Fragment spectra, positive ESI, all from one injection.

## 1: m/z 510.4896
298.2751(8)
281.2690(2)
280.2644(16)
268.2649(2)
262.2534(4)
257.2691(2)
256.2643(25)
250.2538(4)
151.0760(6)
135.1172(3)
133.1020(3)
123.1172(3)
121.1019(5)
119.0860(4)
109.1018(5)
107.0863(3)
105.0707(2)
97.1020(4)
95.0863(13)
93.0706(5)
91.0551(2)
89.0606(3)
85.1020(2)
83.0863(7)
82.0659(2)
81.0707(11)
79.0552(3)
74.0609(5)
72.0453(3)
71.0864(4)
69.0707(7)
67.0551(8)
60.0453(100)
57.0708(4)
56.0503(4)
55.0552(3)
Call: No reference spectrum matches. No formula scored well. Fragments with one fitting formula: 109.1018 C8H13+, 95.0863 C7H11+, 83.0863 C6H11+, 81.0707 C6H9+, 69.0707 C5H9+, 67.0551 C5H7+, 60.0453 C2H6NO+. Eluted at 458 s.

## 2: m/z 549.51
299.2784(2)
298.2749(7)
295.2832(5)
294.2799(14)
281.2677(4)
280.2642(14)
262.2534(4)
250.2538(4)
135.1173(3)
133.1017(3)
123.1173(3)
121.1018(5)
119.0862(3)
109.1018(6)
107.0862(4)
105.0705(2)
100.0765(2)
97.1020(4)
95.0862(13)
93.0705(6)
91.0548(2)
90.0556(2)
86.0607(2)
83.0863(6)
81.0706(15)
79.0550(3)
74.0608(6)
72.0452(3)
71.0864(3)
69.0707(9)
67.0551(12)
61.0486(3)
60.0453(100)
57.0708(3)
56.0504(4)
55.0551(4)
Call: Tentative composition C35H66NO3+. The selected precursor is its M+1 isotope peak. (p = 0.53). Eluted at 455 s.

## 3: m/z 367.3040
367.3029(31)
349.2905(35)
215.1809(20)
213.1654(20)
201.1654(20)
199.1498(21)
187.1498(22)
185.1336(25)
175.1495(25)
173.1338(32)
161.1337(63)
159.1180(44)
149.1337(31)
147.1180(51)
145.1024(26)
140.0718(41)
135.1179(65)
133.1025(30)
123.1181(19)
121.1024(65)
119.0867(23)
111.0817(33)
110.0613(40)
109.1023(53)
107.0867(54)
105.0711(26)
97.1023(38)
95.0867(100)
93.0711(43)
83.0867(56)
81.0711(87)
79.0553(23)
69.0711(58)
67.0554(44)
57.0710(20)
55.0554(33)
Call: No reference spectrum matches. No formula scored well. Fragments with one fitting formula: 161.1337 C12H17+, 159.1180 C12H15+, 149.1337 C11H17+, 147.1180 C11H15+, 145.1024 C11H13+, 140.0718 C7H10NO2+, 135.1179 C10H15+, 119.0867 C9H11+, 110.0613 C6H8NO+, 109.1023 C8H13+, 107.0867 C8H11+, 105.0711 C8H9+, 97.1023 C7H13+, 95.0867 C7H11+, 79.0553 C6H7+. Eluted at 459 s.

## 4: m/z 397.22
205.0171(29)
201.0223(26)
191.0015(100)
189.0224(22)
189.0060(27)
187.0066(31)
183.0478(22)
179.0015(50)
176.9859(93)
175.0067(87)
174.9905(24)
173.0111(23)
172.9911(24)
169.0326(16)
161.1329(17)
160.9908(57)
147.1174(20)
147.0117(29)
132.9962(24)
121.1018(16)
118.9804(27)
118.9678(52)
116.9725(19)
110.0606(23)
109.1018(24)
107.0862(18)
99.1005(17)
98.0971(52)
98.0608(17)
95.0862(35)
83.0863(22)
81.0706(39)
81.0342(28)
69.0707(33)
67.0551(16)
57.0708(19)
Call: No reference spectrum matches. No formula scored well. Fragments with one fitting formula: 161.1329 C12H17+, 147.1174 C11H15+, 110.0606 C6H8NO+, 109.1018 C8H13+, 107.0862 C8H11+, 98.0971 C6H12N+, 98.0608 C5H8NO+, 95.0862 C7H11+, 83.0863 C6H11+, 81.0706 C6H9+, 81.0342 C5H5O+, 69.0707 C5H9+, 67.0551 C5H7+, 57.0708 C4H9+. Eluted at 464 s.

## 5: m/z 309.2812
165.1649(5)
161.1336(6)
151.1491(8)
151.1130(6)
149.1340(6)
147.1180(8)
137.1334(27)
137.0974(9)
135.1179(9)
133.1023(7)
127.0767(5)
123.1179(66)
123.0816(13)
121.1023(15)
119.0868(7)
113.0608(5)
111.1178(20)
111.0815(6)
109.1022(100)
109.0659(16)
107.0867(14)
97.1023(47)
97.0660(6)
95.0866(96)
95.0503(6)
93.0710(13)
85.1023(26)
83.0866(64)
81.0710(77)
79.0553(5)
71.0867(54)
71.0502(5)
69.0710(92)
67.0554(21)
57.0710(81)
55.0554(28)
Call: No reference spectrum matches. No formula scored well. Fragments with one fitting formula: 151.1491 C11H19+, 151.1130 C10H15O+, 137.1334 C10H17+, 137.0974 C9H13O+, 135.1179 C10H15+, 123.1179 C9H15+, 123.0816 C8H11O+, 111.1178 C8H15+, 111.0815 C7H11O+, 109.1022 C8H13+, 109.0659 C7H9O+, 107.0867 C8H11+, 97.1023 C7H13+, 97.0660 C6H9O+, 95.0866 C7H11+, 95.0503 C6H7O+, 93.0710 C7H9+, 85.1023 C6H13+, 83.0866 C6H11+, 81.0710 C6H9+. Eluted at 475 s.

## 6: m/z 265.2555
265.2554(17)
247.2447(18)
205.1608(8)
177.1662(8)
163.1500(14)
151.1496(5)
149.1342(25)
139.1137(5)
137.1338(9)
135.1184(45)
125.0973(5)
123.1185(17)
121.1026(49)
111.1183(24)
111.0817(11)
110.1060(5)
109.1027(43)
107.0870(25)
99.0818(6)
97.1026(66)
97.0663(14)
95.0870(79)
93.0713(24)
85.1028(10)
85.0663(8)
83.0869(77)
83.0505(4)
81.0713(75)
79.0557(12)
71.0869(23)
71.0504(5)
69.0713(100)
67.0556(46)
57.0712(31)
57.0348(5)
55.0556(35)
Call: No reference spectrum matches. No formula scored well. Fragments with one fitting formula: 137.1338 C10H17+. Eluted at 469 s.

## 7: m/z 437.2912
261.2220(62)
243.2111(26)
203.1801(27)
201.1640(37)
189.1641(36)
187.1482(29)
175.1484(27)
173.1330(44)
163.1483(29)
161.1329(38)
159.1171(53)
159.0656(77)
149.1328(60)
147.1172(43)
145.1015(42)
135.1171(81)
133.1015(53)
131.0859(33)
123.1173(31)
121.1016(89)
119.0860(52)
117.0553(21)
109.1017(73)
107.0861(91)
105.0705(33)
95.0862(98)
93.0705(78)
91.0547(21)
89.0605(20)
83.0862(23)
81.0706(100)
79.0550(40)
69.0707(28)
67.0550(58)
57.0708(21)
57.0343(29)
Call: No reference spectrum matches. No formula scored well. Fragments with one fitting formula: 173.1330 C13H17+, 163.1483 C12H19+, 161.1329 C12H17+, 159.1171 C12H15+, 149.1328 C11H17+, 147.1172 C11H15+, 145.1015 C11H13+, 135.1171 C10H15+, 131.0859 C10H11+, 123.1173 C9H15+, 119.0860 C9H11+, 117.0553 C5H9O3+, 109.1017 C8H13+, 107.0861 C8H11+, 105.0705 C8H9+, 95.0862 C7H11+, 93.0705 C7H9+, 91.0547 C7H7+, 89.0605 C4H9O2+, 83.0862 C6H11+, 81.0706 C6H9+, 79.0550 C6H7+, 69.0707 C5H9+, 67.0550 C5H7+, 57.0708 C4H9+, 57.0343 C3H5O+. Eluted at 456 s.

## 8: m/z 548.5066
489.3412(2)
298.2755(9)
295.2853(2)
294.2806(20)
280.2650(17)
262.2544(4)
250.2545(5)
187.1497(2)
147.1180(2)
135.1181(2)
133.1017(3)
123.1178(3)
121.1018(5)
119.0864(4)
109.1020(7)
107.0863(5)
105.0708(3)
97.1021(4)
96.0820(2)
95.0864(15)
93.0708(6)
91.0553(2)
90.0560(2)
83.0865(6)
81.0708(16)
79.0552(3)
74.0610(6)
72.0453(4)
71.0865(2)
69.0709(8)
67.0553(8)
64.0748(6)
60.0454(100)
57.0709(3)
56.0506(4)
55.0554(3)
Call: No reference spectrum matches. No formula scored well. Fragments with one fitting formula: 109.1020 C8H13+, 95.0864 C7H11+, 93.0708 C7H9+, 83.0865 C6H11+, 81.0708 C6H9+, 74.0610 C3H8NO+, 69.0709 C5H9+, 67.0553 C5H7+, 60.0454 C2H6NO+. Eluted at 457 s.

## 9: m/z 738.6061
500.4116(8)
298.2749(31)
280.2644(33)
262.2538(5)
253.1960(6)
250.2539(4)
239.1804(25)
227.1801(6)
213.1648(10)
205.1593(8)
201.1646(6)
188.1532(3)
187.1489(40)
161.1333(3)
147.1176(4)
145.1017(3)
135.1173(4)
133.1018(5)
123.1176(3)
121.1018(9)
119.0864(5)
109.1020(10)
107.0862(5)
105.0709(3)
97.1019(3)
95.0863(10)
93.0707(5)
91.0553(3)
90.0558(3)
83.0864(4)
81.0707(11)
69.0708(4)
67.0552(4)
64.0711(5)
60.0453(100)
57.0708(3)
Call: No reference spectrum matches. No formula scored well. Fragments with one fitting formula: 119.0864 C9H11+, 109.1020 C8H13+, 107.0862 C8H11+, 95.0863 C7H11+, 81.0707 C6H9+, 60.0453 C2H6NO+. Eluted at 457 s.

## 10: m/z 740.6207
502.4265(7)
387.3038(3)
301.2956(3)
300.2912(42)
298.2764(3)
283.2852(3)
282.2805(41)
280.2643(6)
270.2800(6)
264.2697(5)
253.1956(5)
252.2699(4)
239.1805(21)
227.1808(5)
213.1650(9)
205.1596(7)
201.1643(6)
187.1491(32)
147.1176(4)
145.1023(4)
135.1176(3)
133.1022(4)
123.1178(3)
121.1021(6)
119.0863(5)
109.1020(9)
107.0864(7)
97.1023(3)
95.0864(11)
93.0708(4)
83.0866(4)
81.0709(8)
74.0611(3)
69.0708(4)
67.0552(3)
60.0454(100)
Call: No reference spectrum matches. No formula scored well. Fragments with one fitting formula: 109.1020 C8H13+, 107.0864 C8H11+, 95.0864 C7H11+, 81.0709 C6H9+, 60.0454 C2H6NO+. Eluted at 471 s.

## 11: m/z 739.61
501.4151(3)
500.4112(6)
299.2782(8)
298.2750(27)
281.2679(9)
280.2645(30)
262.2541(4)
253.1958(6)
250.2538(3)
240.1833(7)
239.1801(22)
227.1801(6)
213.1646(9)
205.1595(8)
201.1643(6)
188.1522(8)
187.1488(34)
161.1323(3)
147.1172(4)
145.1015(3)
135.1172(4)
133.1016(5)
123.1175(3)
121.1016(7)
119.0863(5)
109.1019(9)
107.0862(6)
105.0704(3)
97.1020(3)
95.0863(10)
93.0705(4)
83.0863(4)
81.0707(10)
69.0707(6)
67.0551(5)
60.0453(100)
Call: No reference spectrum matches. No formula scored well. Fragments with one fitting formula: 109.1019 C8H13+, 107.0862 C8H11+, 95.0863 C7H11+, 81.0707 C6H9+, 69.0707 C5H9+, 60.0453 C2H6NO+. Eluted at 458 s.

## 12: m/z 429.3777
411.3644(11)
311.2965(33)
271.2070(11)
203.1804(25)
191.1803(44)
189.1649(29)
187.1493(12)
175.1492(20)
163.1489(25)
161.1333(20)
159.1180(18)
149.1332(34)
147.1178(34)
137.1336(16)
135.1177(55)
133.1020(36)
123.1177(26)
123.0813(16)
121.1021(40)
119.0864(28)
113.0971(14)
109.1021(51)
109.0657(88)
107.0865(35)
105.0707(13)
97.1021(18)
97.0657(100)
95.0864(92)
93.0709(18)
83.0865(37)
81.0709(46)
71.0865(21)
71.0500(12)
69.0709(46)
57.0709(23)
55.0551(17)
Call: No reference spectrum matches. No formula scored well. Fragments with one fitting formula: 163.1489 C12H19+, 161.1333 C12H17+, 159.1180 C12H15+, 149.1332 C11H17+, 147.1178 C11H15+, 137.1336 C10H17+, 135.1177 C10H15+, 123.1177 C9H15+, 123.0813 C8H11O+, 119.0864 C9H11+, 113.0971 C7H13O+, 109.1021 C8H13+, 109.0657 C7H9O+, 107.0865 C8H11+, 105.0707 C8H9+, 97.1021 C7H13+, 97.0657 C6H9O+, 95.0864 C7H11+, 93.0709 C7H9+, 83.0865 C6H11+, 81.0709 C6H9+, 71.0865 C5H11+, 71.0500 C4H7O+, 69.0709 C5H9+, 57.0709 C4H9+, 55.0551 C4H7+. Eluted at 470 s.

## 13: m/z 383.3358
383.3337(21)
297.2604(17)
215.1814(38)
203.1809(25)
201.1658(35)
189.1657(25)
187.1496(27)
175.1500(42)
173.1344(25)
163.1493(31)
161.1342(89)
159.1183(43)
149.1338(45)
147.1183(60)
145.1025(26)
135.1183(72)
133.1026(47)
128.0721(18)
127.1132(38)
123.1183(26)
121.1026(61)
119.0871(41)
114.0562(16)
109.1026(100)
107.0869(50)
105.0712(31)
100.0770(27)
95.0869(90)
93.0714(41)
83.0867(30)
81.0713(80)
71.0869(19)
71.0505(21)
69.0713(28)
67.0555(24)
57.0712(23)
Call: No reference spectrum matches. No formula scored well. Fragments with one fitting formula: 163.1493 C12H19+, 149.1338 C11H17+, 145.1025 C11H13+, 114.0562 C5H8NO2+. Eluted at 459 s.

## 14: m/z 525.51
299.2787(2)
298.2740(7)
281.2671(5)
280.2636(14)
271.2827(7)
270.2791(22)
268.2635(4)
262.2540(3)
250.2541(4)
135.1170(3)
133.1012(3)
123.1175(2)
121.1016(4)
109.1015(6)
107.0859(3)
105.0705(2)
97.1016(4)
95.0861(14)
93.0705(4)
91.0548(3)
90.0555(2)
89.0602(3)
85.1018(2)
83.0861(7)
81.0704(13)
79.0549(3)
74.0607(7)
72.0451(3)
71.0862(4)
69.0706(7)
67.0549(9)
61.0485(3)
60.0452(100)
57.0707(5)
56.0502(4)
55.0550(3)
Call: Tentative composition C33H66NO3+. The selected precursor is its M+1 isotope peak. (p = 0.78). Eluted at 466 s.

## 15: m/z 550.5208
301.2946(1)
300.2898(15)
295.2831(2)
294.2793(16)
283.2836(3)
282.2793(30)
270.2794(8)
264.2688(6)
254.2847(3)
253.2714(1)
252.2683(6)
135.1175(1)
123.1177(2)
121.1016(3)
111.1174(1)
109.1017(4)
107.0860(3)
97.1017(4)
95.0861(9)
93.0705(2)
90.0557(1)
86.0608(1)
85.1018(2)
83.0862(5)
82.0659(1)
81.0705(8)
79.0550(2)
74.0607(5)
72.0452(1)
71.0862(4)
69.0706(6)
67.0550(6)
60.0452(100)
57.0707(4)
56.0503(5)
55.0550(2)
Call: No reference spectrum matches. No formula scored well. Fragments with one fitting formula: 95.0861 C7H11+, 83.0862 C6H11+, 81.0705 C6H9+, 69.0706 C5H9+, 67.0550 C5H7+, 60.0452 C2H6NO+. Eluted at 466 s.

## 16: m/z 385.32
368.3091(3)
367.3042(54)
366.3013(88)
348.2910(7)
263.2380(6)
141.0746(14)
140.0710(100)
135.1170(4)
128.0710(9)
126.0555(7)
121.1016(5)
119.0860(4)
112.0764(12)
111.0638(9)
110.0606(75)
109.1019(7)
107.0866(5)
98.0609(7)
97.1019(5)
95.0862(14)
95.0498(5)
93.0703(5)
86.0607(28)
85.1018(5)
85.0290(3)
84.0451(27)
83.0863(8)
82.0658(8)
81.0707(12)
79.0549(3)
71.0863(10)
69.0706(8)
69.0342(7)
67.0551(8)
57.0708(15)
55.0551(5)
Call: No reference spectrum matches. No formula scored well. Fragments with one fitting formula: 126.0555 C6H8NO2+, 112.0764 C6H10NO+, 110.0606 C6H8NO+, 109.1019 C8H13+, 98.0609 C5H8NO+, 97.1019 C7H13+, 95.0862 C7H11+, 95.0498 C6H7O+, 93.0703 C7H9+, 86.0607 C4H8NO+, 85.1018 C6H13+, 84.0451 C4H6NO+, 83.0863 C6H11+, 82.0658 C5H8N+, 81.0707 C6H9+, 71.0863 C5H11+, 69.0706 C5H9+, 69.0342 C4H5O+, 67.0551 C5H7+, 57.0708 C4H9+. Eluted at 453 s.

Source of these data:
Source: Euphorbiaceae
MS platform: Q-Exactive Plus
Preparation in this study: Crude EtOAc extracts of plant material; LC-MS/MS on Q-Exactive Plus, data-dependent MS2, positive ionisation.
Material: plant crude extract
Method: Q-Exactive Plus, ddMS2, positive mode
Setting: New Caledonia
Extract: ethyl acetate
Dataset: New Caledonian Euphorbiaceae part2
